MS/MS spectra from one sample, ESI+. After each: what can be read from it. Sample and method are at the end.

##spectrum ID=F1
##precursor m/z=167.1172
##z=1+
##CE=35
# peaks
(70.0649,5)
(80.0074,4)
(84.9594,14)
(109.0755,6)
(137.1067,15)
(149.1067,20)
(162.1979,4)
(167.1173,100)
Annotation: C9H15N2O+; most likely C9H14N2O as [M+H]+. No structure assigned. Retention time: 4.4 min.
Fragment ions: m/z 167.1173 C9H15N2O+ (precursor); m/z 149.1067 C9H13N2+ (H2O lost); m/z 137.1067 C8H13N2+ (CH2O lost); m/z 109.0755 C6H9N2+ (C3H6O lost); m/z 70.0649 C4H8N+ (C5H7NO lost)

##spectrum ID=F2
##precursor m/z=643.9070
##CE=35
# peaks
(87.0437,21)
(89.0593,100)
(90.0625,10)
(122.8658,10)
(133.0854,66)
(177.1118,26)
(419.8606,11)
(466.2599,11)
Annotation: Unknown. The spectrum may be mixed. Retention time: 4.4 min.

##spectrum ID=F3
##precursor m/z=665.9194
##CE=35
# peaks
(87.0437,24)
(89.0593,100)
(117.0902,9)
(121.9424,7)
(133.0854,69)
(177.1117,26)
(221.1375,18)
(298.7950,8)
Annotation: No confident match or formula. The spectrum may be mixed. Retention time: 4.5 min.

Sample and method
Source: Homo sapiens
MS platform: Obitrap ID-X Tribrid
Study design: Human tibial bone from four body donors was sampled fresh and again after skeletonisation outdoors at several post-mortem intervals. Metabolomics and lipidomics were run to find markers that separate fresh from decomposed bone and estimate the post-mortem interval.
Clinical group: deceased body donor
Material: tibial bone
Decomposition stage: Skeletonised
Method: HILIC, positive ESI, metabolomics
Time: 219 days post-mortem
Dataset: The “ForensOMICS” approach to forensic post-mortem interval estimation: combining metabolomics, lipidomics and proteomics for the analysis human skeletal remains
